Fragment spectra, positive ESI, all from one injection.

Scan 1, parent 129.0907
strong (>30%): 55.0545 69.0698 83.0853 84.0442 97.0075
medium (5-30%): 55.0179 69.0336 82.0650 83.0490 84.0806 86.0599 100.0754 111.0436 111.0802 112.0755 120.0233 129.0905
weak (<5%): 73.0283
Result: Precursor loses H2O to 111.0802, CH2O2 to 83.0853, C2H6O to 83.0490, C2H4O2 to 69.0698. Small ions: 111.0802 C7H11O+, 100.0754 C5H10NO+, 86.0599 C4H8NO+, 84.0806 C5H10N+, 84.0442 C4H6NO+, 83.0853 C6H11+, 83.0490 C5H7O+, 82.0650 C5H8N+, 69.0698 C5H9+, 69.0336 C4H5O+, 55.0545 C4H7+, 55.0179 C3H3O+. Formula: undetermined. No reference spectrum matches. RT 1.9 min.

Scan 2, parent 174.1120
strong (>30%): 86.0962 [C5H12N+ (C3H4O3 lost)] 128.1066 [C7H14NO+ (CH2O2 lost)]
medium (5-30%): 132.1016 [C6H14NO2+ (C2H2O lost)]
weak (<5%): 67.0542 69.0698 72.0442 83.0853 87.0994 90.0548 109.1009 110.1041 129.1102
Result: Tentatively N-acetyl-l-leucine, CC(=O)NC(CC(C)C)C(=O)O or a related isomer (C8H15NO3, [M+H]+). Likely class: Carboxylic acids and derivatives. RT 2.2 min.
Structure candidates for C8H15NO3 [M+H]+, most likely first: N-acetyl-l-leucine, CC(=O)NC(CC(C)C)C(=O)O (64%) | N-Acetyl-allo-isoleucine, CCC(C)C(NC(C)=O)C(=O)O (6%) | N-acetyl-d-norleucine, CCCCC(NC(C)=O)C(=O)O (6%) | something else (24%)

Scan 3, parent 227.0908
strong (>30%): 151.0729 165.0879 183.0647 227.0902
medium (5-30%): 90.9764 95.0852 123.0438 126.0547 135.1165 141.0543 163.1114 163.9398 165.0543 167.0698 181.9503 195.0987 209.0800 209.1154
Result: Likely formula C11H14O5 ([M+H]+, ion C11H15O5+). RT 2.1 min.

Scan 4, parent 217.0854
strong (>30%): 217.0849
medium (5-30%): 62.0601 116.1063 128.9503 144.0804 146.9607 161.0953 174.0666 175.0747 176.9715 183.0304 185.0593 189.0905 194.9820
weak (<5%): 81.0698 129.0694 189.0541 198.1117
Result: Precursor loses CO to 189.0905, C2H4 to 189.0541, CH4O to 185.0593, C2H2O to 175.0747. Small ions: 161.0953 C11H13O+, 144.0804 C10H10N+, 129.0694 C10H9+, 81.0698 C6H9+, 62.0601 C2H8NO+. Formula: undetermined. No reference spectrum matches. RT 1.9 min.

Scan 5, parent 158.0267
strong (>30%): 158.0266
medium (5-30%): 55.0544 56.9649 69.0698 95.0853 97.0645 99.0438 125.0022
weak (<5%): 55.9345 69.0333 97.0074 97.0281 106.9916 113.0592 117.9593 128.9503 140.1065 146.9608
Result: Best ion formula, uncertain: C6H8NO2S+. This spectrum alone may not be enough to confirm it. RT 2.1 min.

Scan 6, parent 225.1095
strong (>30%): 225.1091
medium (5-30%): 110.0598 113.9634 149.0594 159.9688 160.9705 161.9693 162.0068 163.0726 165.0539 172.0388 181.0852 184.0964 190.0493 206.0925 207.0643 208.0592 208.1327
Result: Best ion formula, uncertain: C10H18NaO4+. This scan alone may not settle the call. RT 1.9 min.

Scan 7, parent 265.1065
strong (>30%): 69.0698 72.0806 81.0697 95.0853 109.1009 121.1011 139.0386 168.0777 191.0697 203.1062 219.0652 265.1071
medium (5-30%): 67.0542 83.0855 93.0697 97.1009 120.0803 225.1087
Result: Precursor loses C2H6O to 219.0652. Small ions: 139.0386 C7H7O3+, 120.0803 C8H10N+, 109.1009 C8H13+, 97.1009 C7H13+, 95.0853 C7H11+, 93.0697 C7H9+, 83.0855 C6H11+, 81.0697 C6H9+, 72.0806 C4H10N+, 69.0698 C5H9+, 67.0542 C5H7+. Formula: undetermined. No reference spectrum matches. RT 1.9 min.

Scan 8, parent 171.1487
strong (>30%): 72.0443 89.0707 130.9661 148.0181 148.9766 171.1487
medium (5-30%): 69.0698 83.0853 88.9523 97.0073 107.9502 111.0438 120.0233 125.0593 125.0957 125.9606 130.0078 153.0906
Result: Likely formula C9H18N2O ([M+H]+, ion C9H19N2O+). Some main peaks are unassigned, so the spectrum may be mixed. RT 2.2 min.

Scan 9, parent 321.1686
strong (>30%): 120.0572 [C8H8O+•] 163.1114 [C11H15O+] 321.1679 [precursor]
medium (5-30%): 95.0488 [C6H7O+] 121.1010 122.0543 123.0438 [C7H7O2+] 123.1166 [C9H15+] 141.0543 [C7H9O3+] 145.1012 [C11H13+] 181.1221 [C11H17O2+] 247.0603 257.0802 257.1530 [C17H21O2+ (CH2O2 + H2O lost)] 261.0753 267.1371 [C18H19O2+ (3 H2O lost)] 285.1483 [C18H21O3+ (2 H2O lost)] 303.1588 [C18H23O4+ (H2O lost)]
Result: Likely formula C18H24O5 ([M+H]+, ion C18H25O5+). RT 1.9 min.

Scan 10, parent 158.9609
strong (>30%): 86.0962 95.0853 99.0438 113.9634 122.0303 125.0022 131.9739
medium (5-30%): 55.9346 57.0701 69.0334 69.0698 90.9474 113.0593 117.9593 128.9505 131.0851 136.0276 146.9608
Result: Likely iron adduct ion: FeC3H5NO3+. RT 2.1 min.

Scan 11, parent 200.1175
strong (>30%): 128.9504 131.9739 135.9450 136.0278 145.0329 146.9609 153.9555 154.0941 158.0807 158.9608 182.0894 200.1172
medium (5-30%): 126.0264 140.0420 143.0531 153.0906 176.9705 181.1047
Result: Formula: undetermined. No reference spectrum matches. RT 2.2 min.

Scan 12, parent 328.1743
strong (>30%): 233.0802 [C13H13O4+ (C3H13NO2 lost)] 251.0910 [C13H15O5+ (C3H11NO lost)] 264.8723 282.8828 283.1169 [C14H19O6+ (C2H7N lost)]
medium (5-30%): 86.0963 109.1010 [C8H13+] 116.0705 120.0805 205.0861 208.8833 215.0702 [C13H11O3+] 223.0954 [C12H15O4+] 226.8929 236.8772 246.1332 [C11H20NO5+ (C5H6O lost)] 254.8876 283.0119
Result: Best ion formula, uncertain: C16H26NO6+. RT 2.0 min.

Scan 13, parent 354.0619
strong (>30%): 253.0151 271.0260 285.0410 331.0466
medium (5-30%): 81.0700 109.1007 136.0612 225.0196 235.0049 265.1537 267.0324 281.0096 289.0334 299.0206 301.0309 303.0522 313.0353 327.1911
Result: Likely iron adduct ion: FeC14H20NO6+. RT 2.2 min.

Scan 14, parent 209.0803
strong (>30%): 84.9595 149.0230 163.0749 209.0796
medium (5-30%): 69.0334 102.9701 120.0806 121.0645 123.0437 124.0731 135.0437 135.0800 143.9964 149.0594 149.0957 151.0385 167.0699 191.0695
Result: Precursor loses H2O to 191.0695, C2H2O to 167.0699, CH2O2 to 163.0749, C2H2O3 to 135.0800. Small ions: 167.0699 C9H11O3+, 149.0957 C10H13O+, 135.0800 C9H11O+, 123.0437 C7H7O2+, 121.0645 C8H9O+, 69.0334 C4H5O+. Formula: undetermined. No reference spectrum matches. RT 2.2 min.

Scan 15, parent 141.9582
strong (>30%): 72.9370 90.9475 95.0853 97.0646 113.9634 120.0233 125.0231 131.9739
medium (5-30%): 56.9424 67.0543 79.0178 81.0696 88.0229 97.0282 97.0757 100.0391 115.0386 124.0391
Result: Precursor loses CO to 113.9634. Formula: undetermined. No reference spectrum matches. RT 2.1 min.

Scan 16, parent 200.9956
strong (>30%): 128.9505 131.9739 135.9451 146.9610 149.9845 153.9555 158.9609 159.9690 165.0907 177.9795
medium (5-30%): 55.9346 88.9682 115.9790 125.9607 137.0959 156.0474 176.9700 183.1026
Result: Likely inorganic or metal-containing ion. RT 2.0 min.

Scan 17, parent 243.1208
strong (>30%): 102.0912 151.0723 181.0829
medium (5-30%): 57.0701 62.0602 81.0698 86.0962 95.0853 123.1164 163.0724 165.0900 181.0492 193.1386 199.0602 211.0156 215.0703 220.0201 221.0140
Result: Small ions: 123.1164 C9H15+, 102.0912 C5H12NO+, 95.0853 C7H11+, 86.0962 C5H12N+, 81.0698 C6H9+, 62.0602 C2H8NO+, 57.0701 C4H9+. Formula: undetermined. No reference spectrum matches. RT 1.9 min.

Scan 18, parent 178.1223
strong (>30%): 119.0488 [C8H7O+ (C3H9N lost)] 160.0752 178.1221 [precursor]
medium (5-30%): 58.0652 [C3H8N+] 91.0540 [C7H7+ (C4H9NO lost)] 132.0441 132.0804 [C9H10N+ (C2H6O lost)] 133.0645 [C9H9O+ (C2H7N lost)] 150.0908 [C9H12NO+ (C2H4 lost)] 161.0592 161.0785
weak (<5%): 105.0695 [C8H9+ (C3H7NO lost)] 106.0649 [C7H8N+ (C4H8O lost)] 118.0647 [C8H8N+ (C3H8O lost)] 119.0855 [C9H11+ (C2H5NO lost)] 133.1006 [C10H13+ (CH3NO lost)] 137.0594 160.0392
Result: Best ion formula, uncertain: C11H16NO+. RT 2.0 min.
Structure candidates for C11H16NO [M]+, most likely first: (2-formylphenyl)methyl-trimethylazanium, C[N+](C)(C)Cc1ccccc1C=O (23%) | trimethyl(phenacyl)azanium, C[N+](C)(C)CC(=O)c1ccccc1 (7%) | something else (70%)

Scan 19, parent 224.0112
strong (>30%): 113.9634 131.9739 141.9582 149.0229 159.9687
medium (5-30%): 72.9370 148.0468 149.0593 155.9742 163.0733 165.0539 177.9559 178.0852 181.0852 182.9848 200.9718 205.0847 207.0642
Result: Likely iron adduct ion: FeC7H10N3O2+. RT 2.2 min.

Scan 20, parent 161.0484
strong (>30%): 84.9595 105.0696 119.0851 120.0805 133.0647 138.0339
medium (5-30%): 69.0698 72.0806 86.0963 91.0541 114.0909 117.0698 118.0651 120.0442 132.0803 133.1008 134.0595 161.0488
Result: Small ions: 91.0541 C7H7+, 72.0806 C4H10N+, 69.0698 C5H9+. Formula: undetermined. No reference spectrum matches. RT 1.9 min.

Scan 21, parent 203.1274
strong (>30%): 62.0601 81.0697 [C6H9+] 102.0912 121.1009 144.0807 167.1064 [C10H15O2+ (2 H2O lost)] 185.1168 [C10H17O3+ (H2O lost)]
medium (5-30%): 60.0445 67.0542 [C5H7+] 79.0541 [C6H7+] 93.0696 [C7H9+] 95.0855 [C7H11+] 123.1164 [C9H15+ (CH4O4 lost)] 125.0597 [C7H9O2+ (C3H10O2 lost)] 139.1115 [C9H15O+ (CH2O2 + H2O lost)] 149.0958 [C10H13O+ (3 H2O lost)] 175.0751 185.0592
Result: Likely formula C10H18O4 ([M+H]+, ion C10H19O4+). RT 1.9 min.

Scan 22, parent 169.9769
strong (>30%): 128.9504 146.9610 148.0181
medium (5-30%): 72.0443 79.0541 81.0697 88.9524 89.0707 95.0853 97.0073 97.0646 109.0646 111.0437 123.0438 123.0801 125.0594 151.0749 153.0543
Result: Formula: undetermined. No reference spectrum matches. RT 2.2 min.

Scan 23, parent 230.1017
strong (>30%): 141.0907 [C8H13O2+ (C2H3NO3 lost)] 193.0855 194.0792
medium (5-30%): 57.0701 [C4H9+] 67.0542 [C5H7+] 86.0961 [C5H12N+] 95.0851 [C7H11+] 100.0392 [C4H6NO2+] 109.1009 [C8H13+] 123.0802 [C8H11O+] 128.0336 [C5H6NO3+] 137.0956 [C9H13O+ (CH3NO4 lost)] 165.0908 166.0847 183.1011 184.0959 [C9H14NO3+ (CH2O2 lost)] 211.0958 212.0901
Result: Likely formula C10H15NO5 ([M+H]+, ion C10H16NO5+). RT 2.0 min.

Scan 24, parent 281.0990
strong (>30%): 281.0989 [precursor]
medium (5-30%): 57.0700 [C4H9+] 67.0542 [C5H7+] 69.0698 [C5H9+] 81.0697 [C6H9+] 83.0853 [C6H11+] 95.0853 [C7H11+] 97.1010 [C7H13+] 109.1010 [C8H13+] 111.1165 [C8H15+] 133.1009 [C10H13+] 147.1165 207.0323 221.0778 [C10H14NaO4+ (C2H4O2 lost)] 225.0426 235.0934 [C11H16NaO4+ (CH2O2 lost)] 245.2259 263.2363
Result: Likely formula C12H18O6 ([M+Na]+, ion C12H18NaO6+). RT 2.2 min.

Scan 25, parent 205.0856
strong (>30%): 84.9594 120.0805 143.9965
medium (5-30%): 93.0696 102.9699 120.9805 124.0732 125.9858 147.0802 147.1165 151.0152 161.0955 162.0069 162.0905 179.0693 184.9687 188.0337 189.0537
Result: Precursor loses CO2 to 161.0955. Small ions: 93.0696 C7H9+. Formula: undetermined. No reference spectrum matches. RT 2.1 min.

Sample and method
Organism or sample type: Alternaria
Acquired on: Q Exactive
Preparation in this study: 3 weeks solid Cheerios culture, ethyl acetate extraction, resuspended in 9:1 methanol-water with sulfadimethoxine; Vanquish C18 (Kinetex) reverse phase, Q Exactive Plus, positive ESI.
Extract: ethyl acetate
Time: 3 weeks
Method: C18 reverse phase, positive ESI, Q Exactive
Material: fungal culture extract
Data set: Chemical and Genetic Fungal Diversity
